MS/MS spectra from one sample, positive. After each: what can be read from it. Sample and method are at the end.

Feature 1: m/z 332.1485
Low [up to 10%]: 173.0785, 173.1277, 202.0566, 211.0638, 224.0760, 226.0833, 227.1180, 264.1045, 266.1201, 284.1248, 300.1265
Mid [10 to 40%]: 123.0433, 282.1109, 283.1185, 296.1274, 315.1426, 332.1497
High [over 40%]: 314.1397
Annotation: Ion C18H22NO5+, likely [M+H]+ of C18H21NO5; structure open. Retention 153 s.

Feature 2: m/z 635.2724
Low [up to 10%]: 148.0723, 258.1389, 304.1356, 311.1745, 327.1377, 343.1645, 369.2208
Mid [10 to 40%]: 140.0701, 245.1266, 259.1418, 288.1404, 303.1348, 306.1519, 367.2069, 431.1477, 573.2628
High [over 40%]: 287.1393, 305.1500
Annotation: Ion C33H39N4O9+, likely [M+H]+ of C33H38N4O9; structure open. Estimated probability 0.72. Retention 240 s.
Fragment ions: 140.0701 = C7H10NO2+; 245.1266 = C14H17N2O2+; 259.1418 = C15H19N2O2+; 303.1348 = C21H19O2+; 311.1745 = C19H23N2O2+; 431.1477 = C26H23O6+

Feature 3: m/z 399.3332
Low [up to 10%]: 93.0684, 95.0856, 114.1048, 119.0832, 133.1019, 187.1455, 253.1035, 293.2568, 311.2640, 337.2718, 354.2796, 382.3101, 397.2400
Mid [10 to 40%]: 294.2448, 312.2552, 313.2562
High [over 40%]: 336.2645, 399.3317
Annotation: Ion C21H43N4O3+, likely [M+H]+ of C21H42N4O3; structure open. Estimated probability 0.74. Retention 273 s.
Fragment ions: 93.0684 = C7H9+; 95.0856 = C7H11+; 187.1455 = C14H19+; 293.2568 = C18H33N2O+; 336.2645 = C19H34N3O2+ (loss of C2H9NO); 399.3317 = precursor

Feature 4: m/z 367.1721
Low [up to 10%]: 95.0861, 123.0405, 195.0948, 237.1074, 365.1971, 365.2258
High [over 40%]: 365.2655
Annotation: Best ion formula, uncertain: C17H28NaO7+. This spectrum alone may not be enough to confirm it. Much of the strong signal is not assigned to this ion. Retention 328 s.

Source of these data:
Species: Ceratotherium simum simum
MS platform: maXis
Preparation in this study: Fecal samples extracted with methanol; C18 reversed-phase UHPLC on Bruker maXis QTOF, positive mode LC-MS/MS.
Extract: methanol
Material: feces
Method: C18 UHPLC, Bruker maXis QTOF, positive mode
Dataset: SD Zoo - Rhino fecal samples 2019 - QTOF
Keywords: rhino, transition, fecal metabolome
